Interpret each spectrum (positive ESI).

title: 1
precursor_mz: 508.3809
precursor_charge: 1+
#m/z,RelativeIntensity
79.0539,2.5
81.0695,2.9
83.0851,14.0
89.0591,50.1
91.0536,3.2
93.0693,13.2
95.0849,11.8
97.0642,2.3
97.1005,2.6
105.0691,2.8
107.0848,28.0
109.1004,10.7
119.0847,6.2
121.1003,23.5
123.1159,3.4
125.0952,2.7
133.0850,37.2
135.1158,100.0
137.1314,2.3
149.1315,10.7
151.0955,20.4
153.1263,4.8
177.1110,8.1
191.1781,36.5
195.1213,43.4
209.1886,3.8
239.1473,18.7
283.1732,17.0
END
Fragments: 135.1158 C10H15+, 89.0591 C4H9O2+. Ion C26H54NO8+, likely [M+NH4]+ of C26H50O8; structure open. Estimated probability 0.77. Eluted at 569 s.

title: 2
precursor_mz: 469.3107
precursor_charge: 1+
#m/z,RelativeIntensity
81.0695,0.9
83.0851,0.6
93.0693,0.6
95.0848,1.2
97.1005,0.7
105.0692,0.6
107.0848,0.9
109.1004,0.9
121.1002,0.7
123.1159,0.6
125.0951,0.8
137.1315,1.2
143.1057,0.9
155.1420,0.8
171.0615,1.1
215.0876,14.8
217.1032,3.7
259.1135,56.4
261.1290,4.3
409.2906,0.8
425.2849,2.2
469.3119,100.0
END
Ion C24H46NaO7+, likely [M+Na]+ of C24H46O7; structure open. Another ion of the same compound would help confirm this. Estimated probability 0.72. Eluted at 571 s.

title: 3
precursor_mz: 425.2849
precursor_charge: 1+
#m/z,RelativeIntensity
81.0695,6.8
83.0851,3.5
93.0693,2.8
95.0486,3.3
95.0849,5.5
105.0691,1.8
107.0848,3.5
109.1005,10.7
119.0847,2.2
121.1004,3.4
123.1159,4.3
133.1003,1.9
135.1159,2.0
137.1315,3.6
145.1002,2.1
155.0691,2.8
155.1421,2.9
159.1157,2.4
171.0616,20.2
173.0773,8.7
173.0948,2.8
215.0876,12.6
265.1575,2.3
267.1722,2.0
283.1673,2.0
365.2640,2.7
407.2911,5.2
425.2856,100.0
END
Losses from the precursor: C2H4O2 to 365.2640. Ion C22H42NaO6+, likely [M+Na]+ of C22H42O6; structure open. This scan alone may not settle the call. Estimated probability 0.79. Eluted at 573 s.

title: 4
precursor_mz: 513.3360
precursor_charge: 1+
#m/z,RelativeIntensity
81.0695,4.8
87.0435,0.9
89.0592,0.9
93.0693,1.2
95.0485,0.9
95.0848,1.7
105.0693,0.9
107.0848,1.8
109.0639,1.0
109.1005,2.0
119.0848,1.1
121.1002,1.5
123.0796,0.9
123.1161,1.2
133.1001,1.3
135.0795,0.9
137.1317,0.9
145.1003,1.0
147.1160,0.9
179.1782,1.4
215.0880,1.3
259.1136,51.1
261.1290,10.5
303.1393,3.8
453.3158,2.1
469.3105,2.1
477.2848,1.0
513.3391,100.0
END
Tentative composition C26H50NaO8+. This scan alone may not settle the call. Estimated probability 0.72. Eluted at 574 s.

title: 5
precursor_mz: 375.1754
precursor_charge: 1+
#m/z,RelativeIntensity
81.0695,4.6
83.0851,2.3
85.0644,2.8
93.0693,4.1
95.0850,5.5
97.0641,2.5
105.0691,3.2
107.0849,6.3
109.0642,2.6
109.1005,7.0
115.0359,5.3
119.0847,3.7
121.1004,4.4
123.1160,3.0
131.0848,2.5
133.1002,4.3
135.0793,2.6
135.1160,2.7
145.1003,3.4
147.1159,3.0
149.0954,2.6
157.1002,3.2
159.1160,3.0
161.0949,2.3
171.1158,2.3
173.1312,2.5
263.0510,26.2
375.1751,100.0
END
Ion C19H28NaO6+, likely [M+Na]+ of C19H28O6; structure open. Estimated probability 0.78. Eluted at 582 s.

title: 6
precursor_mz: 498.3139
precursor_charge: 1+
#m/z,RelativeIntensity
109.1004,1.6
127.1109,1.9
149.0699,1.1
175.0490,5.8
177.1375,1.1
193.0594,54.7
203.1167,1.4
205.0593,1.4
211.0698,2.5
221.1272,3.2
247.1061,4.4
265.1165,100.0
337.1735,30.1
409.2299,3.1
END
Main product ions: 265.1165 C13H17N2O4+, 193.0594 C9H9N2O3+. Tentative composition C25H44N3O7+. Estimated probability 0.53. Eluted at 583 s.

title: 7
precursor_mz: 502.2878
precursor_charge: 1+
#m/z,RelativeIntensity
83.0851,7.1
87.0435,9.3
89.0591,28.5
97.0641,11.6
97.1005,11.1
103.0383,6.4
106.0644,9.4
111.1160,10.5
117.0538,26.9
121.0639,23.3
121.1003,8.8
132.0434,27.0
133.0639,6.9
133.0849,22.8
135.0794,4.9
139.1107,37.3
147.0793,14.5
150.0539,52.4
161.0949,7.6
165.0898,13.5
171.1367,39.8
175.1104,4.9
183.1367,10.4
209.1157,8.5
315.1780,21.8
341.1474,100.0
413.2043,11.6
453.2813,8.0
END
Tentative composition C27H40N3O6+. The call may need more than this one scan. Estimated probability 0.60. Eluted at 584 s.
Candidates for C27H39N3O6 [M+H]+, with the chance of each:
  COc1cc(CCC(=O)NCCCCNCCCNC(=O)CCc2ccc(O)c(OC)c2)ccc1O (in silico), p=0.06
  COc1ccc(CCC(=O)NCCCCNCCCNC(=O)CCc2ccc(OC)c(O)c2)cc1O (in silico), p=0.04
  other, p=0.90

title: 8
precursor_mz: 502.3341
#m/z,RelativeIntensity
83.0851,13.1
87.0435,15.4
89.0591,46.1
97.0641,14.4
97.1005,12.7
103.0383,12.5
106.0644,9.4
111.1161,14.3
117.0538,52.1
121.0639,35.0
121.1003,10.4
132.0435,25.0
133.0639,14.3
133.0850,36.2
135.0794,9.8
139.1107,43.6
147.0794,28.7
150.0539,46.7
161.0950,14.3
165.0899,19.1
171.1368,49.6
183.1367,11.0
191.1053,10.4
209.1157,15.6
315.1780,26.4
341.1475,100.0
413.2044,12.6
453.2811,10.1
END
Ion formula C26H48NO8+; adduct and structure open. This scan alone may not settle the call. Estimated probability 0.96. Eluted at 585 s.

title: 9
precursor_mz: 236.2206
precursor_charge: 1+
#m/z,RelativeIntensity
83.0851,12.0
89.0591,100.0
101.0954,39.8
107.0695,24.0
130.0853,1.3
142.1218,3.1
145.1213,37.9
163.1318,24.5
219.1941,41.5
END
Losses from the precursor: NH3 to 219.1941. Peaks explained: 219.1941 C12H27O3+, 101.0954 C6H13O+. Likely 1-[2-(2-butoxyethoxy)ethoxy]butane, CCCCOCCOCCOCCCC (C12H26O3, [M+NH4]+). Likely class: Organooxygen compounds. Estimated probability 0.80. Eluted at 585 s.
Candidates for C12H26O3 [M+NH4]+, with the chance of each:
  1-[2-(2-butoxyethoxy)ethoxy]butane, CCCCOCCOCCOCCCC, p=0.80
  other, p=0.20

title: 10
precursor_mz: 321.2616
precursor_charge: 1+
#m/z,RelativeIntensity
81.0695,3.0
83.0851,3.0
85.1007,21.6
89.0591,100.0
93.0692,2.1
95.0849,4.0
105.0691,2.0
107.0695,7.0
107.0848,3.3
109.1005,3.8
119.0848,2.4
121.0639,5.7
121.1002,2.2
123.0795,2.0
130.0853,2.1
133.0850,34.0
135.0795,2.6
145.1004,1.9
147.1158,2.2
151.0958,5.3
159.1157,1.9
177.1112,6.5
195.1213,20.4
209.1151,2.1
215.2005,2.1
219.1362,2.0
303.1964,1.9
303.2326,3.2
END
Assigned ions: 195.1213 C8H19O5+, 151.0958 C6H15O4+, 121.0639 C8H9O+, 107.0695 C4H11O3+, 95.0849 C7H11+, 85.1007 C6H13+. Tentatively 2-[2-[2-(2-nonoxyethoxy)ethoxy]ethoxy]ethanol, CCCCCCCCCOCCOCCOCCOCCO or a related isomer (C17H36O5, [M+H]+). Likely class: Organooxygen compounds. Estimated probability 0.51. Eluted at 589 s.
Candidates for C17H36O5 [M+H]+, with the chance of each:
  2-[2-[2-(2-nonoxyethoxy)ethoxy]ethoxy]ethanol, CCCCCCCCCOCCOCCOCCOCCO, p=0.20
  other, p=0.80

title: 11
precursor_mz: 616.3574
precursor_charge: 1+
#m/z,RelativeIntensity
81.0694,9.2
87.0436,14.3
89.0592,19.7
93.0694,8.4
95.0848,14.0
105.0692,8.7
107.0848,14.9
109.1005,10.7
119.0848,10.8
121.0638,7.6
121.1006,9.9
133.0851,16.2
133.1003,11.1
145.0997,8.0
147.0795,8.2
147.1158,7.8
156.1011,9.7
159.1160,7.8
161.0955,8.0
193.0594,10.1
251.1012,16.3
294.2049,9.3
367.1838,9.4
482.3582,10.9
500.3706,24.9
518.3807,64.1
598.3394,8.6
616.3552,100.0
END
Losses from the precursor: H3PO4 to 518.3807. Tentative composition C31H55NO9P+. Another ion of the same compound would help confirm this. Estimated probability 0.73. Eluted at 592 s.

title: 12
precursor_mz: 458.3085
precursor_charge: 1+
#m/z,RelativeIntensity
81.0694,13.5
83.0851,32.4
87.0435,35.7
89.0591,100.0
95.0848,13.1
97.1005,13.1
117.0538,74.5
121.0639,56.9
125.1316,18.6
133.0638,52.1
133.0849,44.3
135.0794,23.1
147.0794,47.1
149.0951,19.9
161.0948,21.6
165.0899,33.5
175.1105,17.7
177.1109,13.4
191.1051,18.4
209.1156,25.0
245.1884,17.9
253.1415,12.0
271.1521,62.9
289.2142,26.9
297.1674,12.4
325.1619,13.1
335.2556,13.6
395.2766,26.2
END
Ion C24H44NO7+, likely [M+NH4]+ of C24H40O7; structure open. This scan alone may not settle the call. Estimated probability 0.82. Eluted at 593 s.

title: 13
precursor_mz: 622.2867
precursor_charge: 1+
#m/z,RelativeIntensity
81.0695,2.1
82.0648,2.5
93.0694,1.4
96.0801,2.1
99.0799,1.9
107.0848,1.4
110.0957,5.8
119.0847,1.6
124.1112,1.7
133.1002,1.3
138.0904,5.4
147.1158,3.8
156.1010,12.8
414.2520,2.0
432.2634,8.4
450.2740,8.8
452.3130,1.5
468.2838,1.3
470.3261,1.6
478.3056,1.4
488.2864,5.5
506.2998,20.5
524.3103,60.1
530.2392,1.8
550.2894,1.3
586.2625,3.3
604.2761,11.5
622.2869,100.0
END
Losses from the precursor: H2O to 604.2761, H3PO4 to 524.3103. Low-mass fragments fit 156.1010 C8H14NO2+, 147.1158 C11H15+, 138.0904 C8H12NO+, 110.0957 C7H12N+. No formula scored well. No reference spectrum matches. Eluted at 600 s.

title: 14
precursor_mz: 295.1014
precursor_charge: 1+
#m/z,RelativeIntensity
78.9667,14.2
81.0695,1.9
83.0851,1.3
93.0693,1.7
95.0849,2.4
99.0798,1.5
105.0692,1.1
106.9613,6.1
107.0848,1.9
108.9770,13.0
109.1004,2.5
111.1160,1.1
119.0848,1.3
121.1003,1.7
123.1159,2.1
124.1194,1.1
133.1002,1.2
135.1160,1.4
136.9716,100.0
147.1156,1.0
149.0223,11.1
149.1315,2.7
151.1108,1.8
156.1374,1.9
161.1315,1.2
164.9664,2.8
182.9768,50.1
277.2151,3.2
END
Fragments: 182.9768 C4H7O4S2+, 136.9716 C3H5O2S2+. Ion C12H23O4S2+, likely [M+H]+ of C12H22O4S2; structure open. Likely class: Carboxylic acids and derivatives. Estimated probability 0.78. Eluted at 600 s.

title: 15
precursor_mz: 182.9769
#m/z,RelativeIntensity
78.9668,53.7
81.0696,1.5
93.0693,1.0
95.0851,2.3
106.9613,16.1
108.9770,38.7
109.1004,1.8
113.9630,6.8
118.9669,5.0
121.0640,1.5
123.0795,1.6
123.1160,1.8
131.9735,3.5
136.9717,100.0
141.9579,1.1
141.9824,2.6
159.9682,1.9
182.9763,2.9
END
Losses from the precursor: CH2O2 to 136.9717, C2H2O3 to 108.9770. Peaks explained: 136.9717 C3H5O2S2+, 108.9770 C2H5OS2+, 106.9613 C2H3OS2+, 78.9668 CH3S2+. [M+H]+ of C4H6O4S2; best candidate, uncertain: 2-(carboxymethyldisulfanyl)acetic acid, O=C(O)CSSCC(=O)O. Likely class: Carboxylic acids and derivatives. Estimated probability 0.56. Eluted at 601 s.
Candidates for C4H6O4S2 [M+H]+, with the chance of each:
  2-(carboxymethyldisulfanyl)acetic acid, O=C(O)CSSCC(=O)O, p=0.56
  (2-sulfanylacetyl)sulfanyl 2-hydroxyacetate, O=C(CO)OSC(=O)CS, p=0.03
  other, p=0.41

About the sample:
Source given for the study: environmental samples
MS platform: Q Exactive
Preparation in this study: PPL solid-phase extraction of seawater and aerosol samples, methanol elution, LC-MS on Q Exactive.
Time: bloom 3
Extract: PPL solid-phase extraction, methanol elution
Study: IIN - MART2018 Sea Spray Aerosol
